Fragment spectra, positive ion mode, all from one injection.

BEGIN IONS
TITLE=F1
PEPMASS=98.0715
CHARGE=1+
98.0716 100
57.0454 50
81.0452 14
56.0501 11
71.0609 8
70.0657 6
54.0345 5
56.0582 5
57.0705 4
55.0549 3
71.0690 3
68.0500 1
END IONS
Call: Tentative composition C4H8N3+. RT 17.1 min.
Peak assignments: 54.0345 C3H4N+ (CH4N2 lost) | 56.0501 C3H6N+ (CH2N2 lost) | 57.0454 C2H5N2+ (C2H3N lost) | 71.0609 C3H7N2+ (HCN lost) | 81.0452 C4H5N2+ (NH3 lost) | 98.0716 C4H8N3+ precursor

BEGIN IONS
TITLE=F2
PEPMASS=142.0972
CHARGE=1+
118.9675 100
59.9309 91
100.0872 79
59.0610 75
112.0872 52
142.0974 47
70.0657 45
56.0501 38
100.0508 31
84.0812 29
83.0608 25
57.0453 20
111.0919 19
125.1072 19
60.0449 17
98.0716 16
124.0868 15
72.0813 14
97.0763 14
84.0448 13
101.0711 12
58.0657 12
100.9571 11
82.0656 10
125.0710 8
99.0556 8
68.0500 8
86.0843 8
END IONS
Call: Ion formula C6H12N3O+; adduct and structure open. RT 17.2 min.
Peak assignments: 56.0501 C3H6N+ (C3H6N2O lost) | 57.0453 C2H5N2+ (C4H7NO lost) | 58.0657 C3H8N+ (C3H4N2O lost) | 59.0610 C2H7N2+ (C4H5NO lost) | 60.0449 C2H6NO+ (C4H6N2 lost) | 68.0500 C4H6N+ (C2H6N2O lost) | 70.0657 C4H8N+ (C2H4N2O lost) | 72.0813 C4H10N+ (C2H2N2O lost) | 82.0656 C5H8N+ (CH4N2O lost) | 83.0608 C4H7N2+ (C2H5NO lost) | 84.0448 C4H6NO+ (C2H6N2 lost) | 84.0812 C5H10N+ (CH2N2O lost) | 97.0763 C5H9N2+ (CH3NO lost) | 98.0716 C4H8N3+ (C2H4O lost) | 99.0556 C4H7N2O+ (C2H5N lost) | 100.0508 C3H6N3O+ (C3H6 lost) | 100.0872 C4H10N3+ (C2H2O lost) | 101.0711 C4H9N2O+ (C2H3N lost) | 112.0872 C5H10N3+ (CH2O lost) | 124.0868 C6H10N3+ (H2O lost) | 125.0710 C6H9N2O+ (NH3 lost) | 142.0974 C6H12N3O+ precursor

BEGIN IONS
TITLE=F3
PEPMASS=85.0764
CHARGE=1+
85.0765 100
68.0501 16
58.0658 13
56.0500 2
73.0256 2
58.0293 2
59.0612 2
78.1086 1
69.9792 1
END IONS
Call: Precursor loses NH3 to 68.0501, HCN to 58.0658. By mass alone: 68.0501 C4H6N+, 58.0658 C3H8N+, 56.0500 C3H6N+. RT 17.2 min.

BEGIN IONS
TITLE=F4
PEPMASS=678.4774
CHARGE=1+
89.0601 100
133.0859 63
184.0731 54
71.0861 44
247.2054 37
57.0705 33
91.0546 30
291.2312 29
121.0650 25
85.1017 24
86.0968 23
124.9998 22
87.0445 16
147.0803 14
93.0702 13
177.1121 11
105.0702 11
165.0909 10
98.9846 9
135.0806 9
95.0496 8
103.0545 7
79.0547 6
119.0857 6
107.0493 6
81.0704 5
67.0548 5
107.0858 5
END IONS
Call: By mass alone: 135.0806 C9H11O+, 121.0650 C8H9O+, 119.0857 C9H11+, 107.0493 C7H7O+, 105.0702 C8H9+, 103.0545 C8H7+, 95.0496 C6H7O+, 93.0702 C7H9+, 91.0546 C7H7+, 89.0601 C4H9O2+, 87.0445 C4H7O2+, 86.0968 C5H12N+, 85.1017 C6H13+, 81.0704 C6H9+, 79.0547 C6H7+, 71.0861 C5H11+, 57.0705 C4H9+. Commonly read as 91.0546 (benzyl or tropylium), 89.0601 (polyethylene glycol unit), though other structures fit. RT 17.2 min.

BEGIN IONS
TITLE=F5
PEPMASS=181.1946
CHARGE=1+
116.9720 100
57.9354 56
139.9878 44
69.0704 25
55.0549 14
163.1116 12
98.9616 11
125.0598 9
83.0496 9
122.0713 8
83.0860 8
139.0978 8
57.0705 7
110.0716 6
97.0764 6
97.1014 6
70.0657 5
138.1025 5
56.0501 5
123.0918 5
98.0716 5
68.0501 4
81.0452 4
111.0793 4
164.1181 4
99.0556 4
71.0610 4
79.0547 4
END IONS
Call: By mass alone: 97.1014 C7H13+, 83.0860 C6H11+, 69.0704 C5H9+, 57.0705 C4H9+, 55.0549 C4H7+. RT 17.2 min.

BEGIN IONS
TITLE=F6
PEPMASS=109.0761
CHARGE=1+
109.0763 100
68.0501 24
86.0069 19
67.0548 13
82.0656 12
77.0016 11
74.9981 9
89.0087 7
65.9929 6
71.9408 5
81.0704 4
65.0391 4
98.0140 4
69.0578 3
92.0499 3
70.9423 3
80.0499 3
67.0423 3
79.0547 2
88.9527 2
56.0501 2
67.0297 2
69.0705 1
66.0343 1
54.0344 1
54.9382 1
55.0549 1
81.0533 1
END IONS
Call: Ion formula C6H9N2+; adduct and structure open. A better scan would help confirm this. RT 17.3 min.

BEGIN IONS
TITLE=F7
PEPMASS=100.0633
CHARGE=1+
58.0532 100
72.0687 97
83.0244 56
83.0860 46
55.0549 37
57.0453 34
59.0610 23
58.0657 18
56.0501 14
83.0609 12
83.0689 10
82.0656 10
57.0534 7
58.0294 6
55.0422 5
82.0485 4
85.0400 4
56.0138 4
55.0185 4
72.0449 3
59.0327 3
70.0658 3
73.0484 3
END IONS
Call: Precursor loses CO to 72.0687, C2H2O to 58.0532. By mass alone: 83.0609 C4H7N2+, 59.0610 C2H7N2+, 58.0657 C3H8N+, 58.0294 C2H4NO+, 57.0453 C2H5N2+, 56.0501 C3H6N+, 55.0549 C4H7+. RT 17.2 min.

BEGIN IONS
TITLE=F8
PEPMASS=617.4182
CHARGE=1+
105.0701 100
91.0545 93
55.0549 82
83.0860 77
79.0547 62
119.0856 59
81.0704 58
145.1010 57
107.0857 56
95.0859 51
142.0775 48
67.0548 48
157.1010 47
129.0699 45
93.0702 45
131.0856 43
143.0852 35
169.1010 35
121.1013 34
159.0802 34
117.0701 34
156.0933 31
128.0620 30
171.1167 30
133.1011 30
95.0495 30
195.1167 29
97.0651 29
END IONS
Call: Tentative composition C40H57O5+. RT 17.2 min.
Peak assignments: 55.0549 C4H7+ | 67.0548 C5H7+ | 79.0547 C6H7+ | 81.0704 C6H9+ | 83.0860 C6H11+ | 91.0545 C7H7+ | 93.0702 C7H9+ | 95.0495 C6H7O+ | 95.0859 C7H11+ | 97.0651 C6H9O+ | 105.0701 C8H9+ | 107.0857 C8H11+ | 117.0701 C9H9+ | 119.0856 C9H11+ | 121.1013 C9H13+ | 128.0620 C10H8+• | 129.0699 C10H9+ | 131.0856 C10H11+ | 133.1011 C10H13+ | 142.0775 C11H10+• | 143.0852 C11H11+ | 145.1010 C11H13+ | 156.0933 C12H12+• | 157.1010 C12H13+ | 159.0802 C11H11O+ | 169.1010 C13H13+ | 171.1167 C13H15+ | 195.1167 C15H15+

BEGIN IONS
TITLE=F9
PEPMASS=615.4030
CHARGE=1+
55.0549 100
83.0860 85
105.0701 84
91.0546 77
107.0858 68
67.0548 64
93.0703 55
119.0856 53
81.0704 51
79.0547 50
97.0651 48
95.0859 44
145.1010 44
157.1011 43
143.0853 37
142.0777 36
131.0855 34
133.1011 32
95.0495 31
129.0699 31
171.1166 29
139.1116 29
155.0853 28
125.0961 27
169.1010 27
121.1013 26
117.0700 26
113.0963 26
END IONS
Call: Tentative composition C40H55O5+. RT 17.2 min.
Peak assignments: 55.0549 C4H7+ | 67.0548 C5H7+ | 79.0547 C6H7+ | 81.0704 C6H9+ | 83.0860 C6H11+ | 91.0546 C7H7+ | 93.0703 C7H9+ | 95.0495 C6H7O+ | 95.0859 C7H11+ | 97.0651 C6H9O+ | 105.0701 C8H9+ | 107.0858 C8H11+ | 113.0963 C7H13O+ | 117.0700 C9H9+ | 119.0856 C9H11+ | 121.1013 C9H13+ | 125.0961 C8H13O+ | 129.0699 C10H9+ | 131.0855 C10H11+ | 133.1011 C10H13+ | 139.1116 C9H15O+ | 142.0777 C11H10+• | 143.0853 C11H11+ | 145.1010 C11H13+ | 155.0853 C12H11+ | 157.1011 C12H13+ | 169.1010 C13H13+ | 171.1166 C13H15+

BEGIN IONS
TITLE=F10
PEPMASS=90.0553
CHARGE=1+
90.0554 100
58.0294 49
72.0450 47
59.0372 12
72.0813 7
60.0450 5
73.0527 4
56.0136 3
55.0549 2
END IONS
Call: Precursor loses H2O to 72.0450, CH2O to 60.0450, CH4O to 58.0294. By mass alone: 72.0450 C3H6NO+, 60.0450 C2H6NO+, 58.0294 C2H4NO+. RT 17.2 min.

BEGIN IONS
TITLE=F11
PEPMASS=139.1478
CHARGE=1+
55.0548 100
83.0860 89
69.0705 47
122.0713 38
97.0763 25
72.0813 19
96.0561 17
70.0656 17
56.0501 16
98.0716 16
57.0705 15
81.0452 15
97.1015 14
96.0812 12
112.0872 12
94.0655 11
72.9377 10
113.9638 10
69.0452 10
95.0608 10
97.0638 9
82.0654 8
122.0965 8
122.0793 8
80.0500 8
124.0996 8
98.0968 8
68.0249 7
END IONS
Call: Precursor loses C3H6 to 97.1015, C4H8 to 83.0860. By mass alone: 97.1015 C7H13+, 83.0860 C6H11+, 69.0705 C5H9+, 57.0705 C4H9+, 55.0548 C4H7+. RT 17.2 min.

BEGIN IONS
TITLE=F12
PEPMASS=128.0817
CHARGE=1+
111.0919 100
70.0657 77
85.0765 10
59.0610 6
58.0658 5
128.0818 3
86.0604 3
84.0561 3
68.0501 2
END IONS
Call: Tentative composition C5H10N3O+. RT 17.1 min.

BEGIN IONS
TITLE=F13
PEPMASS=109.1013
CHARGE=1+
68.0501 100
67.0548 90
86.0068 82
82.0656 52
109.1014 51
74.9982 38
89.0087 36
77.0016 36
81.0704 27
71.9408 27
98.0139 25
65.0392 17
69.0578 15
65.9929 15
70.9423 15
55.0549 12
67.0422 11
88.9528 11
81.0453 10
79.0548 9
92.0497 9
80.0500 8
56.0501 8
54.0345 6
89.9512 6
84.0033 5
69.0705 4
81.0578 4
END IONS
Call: Ion formula C8H13+; adduct and structure open. May be an in-source fragment. RT 17.2 min.

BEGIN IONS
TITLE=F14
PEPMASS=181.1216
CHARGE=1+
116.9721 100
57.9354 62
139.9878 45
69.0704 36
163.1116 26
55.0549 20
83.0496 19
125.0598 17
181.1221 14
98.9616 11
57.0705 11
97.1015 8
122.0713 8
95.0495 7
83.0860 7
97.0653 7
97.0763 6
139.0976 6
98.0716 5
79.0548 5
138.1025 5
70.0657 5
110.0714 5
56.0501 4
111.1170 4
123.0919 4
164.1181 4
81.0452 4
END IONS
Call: Tentative composition C11H17O2+. Some main peaks are unassigned, so the spectrum may be mixed. RT 17.2 min.

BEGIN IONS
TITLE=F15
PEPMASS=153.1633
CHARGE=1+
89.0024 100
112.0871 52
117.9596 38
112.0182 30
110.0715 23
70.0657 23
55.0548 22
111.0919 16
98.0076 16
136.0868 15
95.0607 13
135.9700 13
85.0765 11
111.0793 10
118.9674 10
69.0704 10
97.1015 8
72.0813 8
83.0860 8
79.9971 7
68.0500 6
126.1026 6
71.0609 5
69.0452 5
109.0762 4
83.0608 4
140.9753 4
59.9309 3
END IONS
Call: By mass alone: 97.1015 C7H13+, 83.0860 C6H11+, 69.0704 C5H9+, 55.0548 C4H7+. RT 17.3 min.

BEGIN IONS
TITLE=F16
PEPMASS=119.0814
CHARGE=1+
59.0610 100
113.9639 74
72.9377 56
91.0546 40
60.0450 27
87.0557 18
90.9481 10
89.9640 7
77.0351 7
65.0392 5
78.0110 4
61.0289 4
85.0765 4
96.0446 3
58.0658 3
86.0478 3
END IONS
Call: Tentative composition C4H11N2O2+. A better scan would help confirm this. RT 17.2 min.

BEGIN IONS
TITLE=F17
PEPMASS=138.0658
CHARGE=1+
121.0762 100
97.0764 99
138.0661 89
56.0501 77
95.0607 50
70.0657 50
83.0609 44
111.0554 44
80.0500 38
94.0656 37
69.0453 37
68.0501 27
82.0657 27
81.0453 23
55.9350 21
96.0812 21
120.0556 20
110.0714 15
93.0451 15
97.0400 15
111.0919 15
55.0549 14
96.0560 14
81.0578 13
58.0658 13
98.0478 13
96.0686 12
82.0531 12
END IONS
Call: Ion formula C6H8N3O+; adduct and structure open. RT 17.2 min.
Peak assignments: 55.0549 C4H7+ (C2HN3O lost) | 56.0501 C3H6N+ (C3H2N2O lost) | 68.0501 C4H6N+ (C2H2N2O lost) | 69.0453 C3H5N2+ (C3H3NO lost) | 70.0657 C4H8N+ (C2N2O lost) | 80.0500 C5H6N+ (CH2N2O lost) | 81.0453 C4H5N2+ (C2H3NO lost) | 82.0657 C5H8N+ (CN2O lost) | 83.0609 C4H7N2+ (C2HNO lost) | 93.0451 C5H5N2+ (CH3NO lost) | 95.0607 C5H7N2+ (HNCO lost) | 96.0560 C4H6N3+ (C2H2O lost) | 97.0400 C4H5N2O+ (C2H3N lost) | 110.0714 C5H8N3+ (CO lost) | 111.0554 C5H7N2O+ (HCN lost) | 120.0556 C6H6N3+ (H2O lost) | 138.0661 C6H8N3O+ precursor

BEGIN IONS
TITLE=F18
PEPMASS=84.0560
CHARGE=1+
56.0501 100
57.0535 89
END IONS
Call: Ion C3H6N3+, likely [M+H]+ of C3H5N3; structure open. RT 17.3 min.

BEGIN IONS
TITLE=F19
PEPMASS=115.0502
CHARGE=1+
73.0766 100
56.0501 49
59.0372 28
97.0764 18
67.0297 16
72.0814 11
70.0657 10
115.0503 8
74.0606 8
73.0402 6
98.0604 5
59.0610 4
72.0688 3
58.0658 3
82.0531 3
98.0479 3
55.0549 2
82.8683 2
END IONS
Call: Tentative composition C4H7N2O2+. The call may need more than this one scan. Some main peaks are unassigned, so the spectrum may be mixed. RT 17.2 min.

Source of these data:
Sample origin: Arabidopsis thaliana
MS platform: Q Exactive
Sample metadata: material: leaves; setting: ambient light; genotype: wild type (Col); extract: methanol-water (1:1); treatment: wounding; time: 3 h after wounding; method: C18 reverse phase, positive ESI, Q Exactive
Study: Athaliana WT mutant 0-6h positive mode
Accession: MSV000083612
